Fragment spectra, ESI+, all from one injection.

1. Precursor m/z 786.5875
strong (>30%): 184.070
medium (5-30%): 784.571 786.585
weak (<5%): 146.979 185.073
Ion formula probably C44H85NO8P+. A better scan would help confirm this. Observed at 17.7 min. Energy setting: 20.

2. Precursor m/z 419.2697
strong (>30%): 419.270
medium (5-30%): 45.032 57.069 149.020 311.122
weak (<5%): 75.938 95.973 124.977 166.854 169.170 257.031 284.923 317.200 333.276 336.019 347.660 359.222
By mass alone: 169.170 C10H21N2+, 57.069 C4H9+, 45.032 C2H5O+. Observed at 17.7 min. Energy setting: 20.

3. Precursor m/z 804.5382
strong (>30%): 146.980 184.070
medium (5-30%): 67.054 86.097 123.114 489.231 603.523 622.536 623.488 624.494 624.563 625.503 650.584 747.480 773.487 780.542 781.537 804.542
Ion formula probably C46H79NO8P+. A better scan would help confirm this. Observed at 17.7 min. Energy setting: 20.

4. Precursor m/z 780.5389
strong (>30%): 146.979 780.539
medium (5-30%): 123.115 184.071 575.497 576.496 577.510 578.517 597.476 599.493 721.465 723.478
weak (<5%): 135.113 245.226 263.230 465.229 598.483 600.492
Precursor loses C3H9N to 721.465. Ion formula C42H80NNaO8P+; adduct and structure open. A better scan would help confirm this. Observed at 17.7 min. Energy setting: 20.

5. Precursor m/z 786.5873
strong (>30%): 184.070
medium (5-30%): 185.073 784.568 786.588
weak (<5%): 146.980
Ion formula probably C44H85NO8P+. A better scan would help confirm this. Observed at 17.7 min. Energy setting: 20.

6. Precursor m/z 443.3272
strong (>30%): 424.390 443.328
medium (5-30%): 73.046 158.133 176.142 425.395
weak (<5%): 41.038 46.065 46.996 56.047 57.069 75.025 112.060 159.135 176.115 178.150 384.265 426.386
By mass alone: 57.069 C4H9+, 56.047 C3H6N+, 46.065 C2H8N+, 41.038 C3H5+. Observed at 17.7 min. Energy setting: 20.

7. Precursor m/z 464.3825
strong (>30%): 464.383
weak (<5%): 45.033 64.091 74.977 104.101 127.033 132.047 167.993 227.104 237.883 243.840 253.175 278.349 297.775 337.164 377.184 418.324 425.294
By mass alone: 45.033 C2H5O+. Observed at 17.7 min. Energy setting: 20.

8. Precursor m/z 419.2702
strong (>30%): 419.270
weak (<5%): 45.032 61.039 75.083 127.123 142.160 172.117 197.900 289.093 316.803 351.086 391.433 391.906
By mass alone: 142.160 C9H20N+, 127.123 C7H15N2+, 45.032 C2H5O+. Tentative formulas, best first: C24H39N2O2S+, score 0.17. Observed at 17.7 min. Energy setting: 20.

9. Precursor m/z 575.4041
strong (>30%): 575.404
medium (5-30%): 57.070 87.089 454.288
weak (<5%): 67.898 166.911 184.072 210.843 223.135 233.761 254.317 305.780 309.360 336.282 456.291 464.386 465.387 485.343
By mass alone: 87.089 C4H11N2+, 57.070 C4H9+. Observed at 17.7 min. Energy setting: 20.

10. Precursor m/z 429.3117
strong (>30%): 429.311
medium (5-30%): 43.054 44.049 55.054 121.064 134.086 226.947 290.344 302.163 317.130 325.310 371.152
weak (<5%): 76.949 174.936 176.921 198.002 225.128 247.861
By mass alone: 55.054 C4H7+, 44.049 C2H6N+, 43.054 C3H7+. Observed at 17.7 min. Energy setting: 20.

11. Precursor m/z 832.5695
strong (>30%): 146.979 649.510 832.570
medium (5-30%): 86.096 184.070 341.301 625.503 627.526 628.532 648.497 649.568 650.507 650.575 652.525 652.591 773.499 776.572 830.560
Precursor loses C3H9N to 773.499. Ion formula probably C46H84NNaO8P+. A better scan would help confirm this. Observed at 17.7 min. Energy setting: 20.

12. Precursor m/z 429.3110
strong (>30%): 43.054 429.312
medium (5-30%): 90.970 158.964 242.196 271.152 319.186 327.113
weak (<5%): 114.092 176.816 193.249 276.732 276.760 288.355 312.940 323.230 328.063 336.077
By mass alone: 114.092 C6H12NO+, 43.054 C3H7+. Observed at 17.7 min. Energy setting: 20.

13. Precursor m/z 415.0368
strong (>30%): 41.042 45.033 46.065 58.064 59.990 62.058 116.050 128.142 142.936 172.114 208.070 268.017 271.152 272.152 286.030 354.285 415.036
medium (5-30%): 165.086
By mass alone: 128.142 C8H18N+, 62.058 C2H8NO+, 58.064 C3H8N+, 46.065 C2H8N+, 45.033 C2H5O+. Observed at 17.7 min. Energy setting: 20.

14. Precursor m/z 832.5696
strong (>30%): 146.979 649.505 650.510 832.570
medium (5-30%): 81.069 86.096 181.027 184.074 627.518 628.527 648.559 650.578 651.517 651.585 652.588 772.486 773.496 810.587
Precursor loses C3H9N to 773.496. A weak lead: PC 38:4, C46H84NO8P, [M+Na]+. A better scan would help confirm this. Observed at 17.7 min. Energy setting: 20.

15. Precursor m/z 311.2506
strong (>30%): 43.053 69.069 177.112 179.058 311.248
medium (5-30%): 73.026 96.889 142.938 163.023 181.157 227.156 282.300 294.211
By mass alone: 69.069 C5H9+, 43.053 C3H7+. Observed at 17.7 min. Energy setting: 20.

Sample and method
Species: Homo sapiens
Acquired on: Bruker TIMS tof MS
This injection: extract: untreated raw urine; material: urine; factor: Metabolite peak Area; chromatography: Reversed phase; Bruker Intensity Solo 1.8 C18-2 (2.1 × 100 mm 1.8 μm 90 Å)
Study: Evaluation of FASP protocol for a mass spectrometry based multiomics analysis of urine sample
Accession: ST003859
